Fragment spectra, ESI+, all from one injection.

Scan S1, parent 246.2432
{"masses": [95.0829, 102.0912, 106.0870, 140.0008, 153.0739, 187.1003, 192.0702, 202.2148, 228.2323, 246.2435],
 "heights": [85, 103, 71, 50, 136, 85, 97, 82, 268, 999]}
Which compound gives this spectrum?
The ion is C14H32NO2+. Retention 3.9 min.

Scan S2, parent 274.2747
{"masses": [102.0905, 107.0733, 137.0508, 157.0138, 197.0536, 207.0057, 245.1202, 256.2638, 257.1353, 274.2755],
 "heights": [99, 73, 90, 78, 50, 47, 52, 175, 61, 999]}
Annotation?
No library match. Formula: undetermined. Losses from the precursor: H2O to 256.2638. Retention 4.6 min.

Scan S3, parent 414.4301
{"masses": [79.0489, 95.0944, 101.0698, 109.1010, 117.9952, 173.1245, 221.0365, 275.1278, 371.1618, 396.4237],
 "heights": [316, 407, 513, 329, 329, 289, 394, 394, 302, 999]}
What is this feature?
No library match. Formula: undetermined. Retention 7.0 min.

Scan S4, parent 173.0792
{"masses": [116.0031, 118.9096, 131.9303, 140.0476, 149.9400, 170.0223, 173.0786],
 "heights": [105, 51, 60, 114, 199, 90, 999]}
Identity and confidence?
Reads as inorganic or metal-containing ion. This scan alone may not settle the call. Retention 7.1 min.

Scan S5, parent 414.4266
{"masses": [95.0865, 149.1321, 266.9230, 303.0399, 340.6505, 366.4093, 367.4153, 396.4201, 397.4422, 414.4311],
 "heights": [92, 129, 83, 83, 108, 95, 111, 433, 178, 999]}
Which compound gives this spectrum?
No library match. Formula: undetermined. Retention 7.4 min.

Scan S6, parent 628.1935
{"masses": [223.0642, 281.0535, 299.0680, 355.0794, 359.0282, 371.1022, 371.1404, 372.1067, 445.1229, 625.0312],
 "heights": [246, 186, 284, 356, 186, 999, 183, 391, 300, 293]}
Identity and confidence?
Reads as siloxane background ion. This scan alone may not settle the call. Retention 8.0 min.

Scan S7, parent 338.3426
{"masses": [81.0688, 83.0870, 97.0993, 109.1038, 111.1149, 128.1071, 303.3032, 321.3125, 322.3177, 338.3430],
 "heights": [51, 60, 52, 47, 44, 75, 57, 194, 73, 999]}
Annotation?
The ion is C22H44NO+. This scan alone may not settle the call. Retention 8.2 min.

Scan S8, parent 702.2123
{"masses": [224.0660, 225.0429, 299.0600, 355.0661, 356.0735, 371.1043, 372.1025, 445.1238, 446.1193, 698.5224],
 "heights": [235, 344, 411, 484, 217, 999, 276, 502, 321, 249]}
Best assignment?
Reads as siloxane background ion. This scan alone may not settle the call. Retention 8.4 min.

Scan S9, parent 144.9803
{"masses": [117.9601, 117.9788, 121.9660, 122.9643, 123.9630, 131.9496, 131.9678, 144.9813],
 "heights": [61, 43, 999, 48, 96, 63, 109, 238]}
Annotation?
Reads as inorganic or metal-containing ion. Retention 8.9 min.

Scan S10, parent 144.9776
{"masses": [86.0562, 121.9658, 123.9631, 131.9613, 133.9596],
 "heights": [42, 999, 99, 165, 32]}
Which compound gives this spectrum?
Reads as inorganic or metal-containing ion. This scan alone may not settle the call. Retention 9.1 min.

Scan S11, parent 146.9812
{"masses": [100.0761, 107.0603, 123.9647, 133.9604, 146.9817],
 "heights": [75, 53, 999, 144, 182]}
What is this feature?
Reads as inorganic or metal-containing ion. Retention 9.1 min.

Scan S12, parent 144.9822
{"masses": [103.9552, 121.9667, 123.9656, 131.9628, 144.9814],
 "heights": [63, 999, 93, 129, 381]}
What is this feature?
Reads as inorganic or metal-containing ion. Retention 9.2 min.

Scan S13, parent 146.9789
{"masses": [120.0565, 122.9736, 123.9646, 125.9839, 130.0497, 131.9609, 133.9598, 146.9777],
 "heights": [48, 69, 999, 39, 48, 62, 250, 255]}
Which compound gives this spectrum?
Reads as inorganic or metal-containing ion. Retention 9.3 min.

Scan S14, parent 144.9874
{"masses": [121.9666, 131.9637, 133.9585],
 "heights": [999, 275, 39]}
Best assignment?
Reads as inorganic or metal-containing ion. Retention 9.5 min.

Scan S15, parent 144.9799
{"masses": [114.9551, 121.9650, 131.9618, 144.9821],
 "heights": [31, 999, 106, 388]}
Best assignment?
Reads as inorganic or metal-containing ion. Retention 9.5 min.

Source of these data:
This injection: blank or medium control
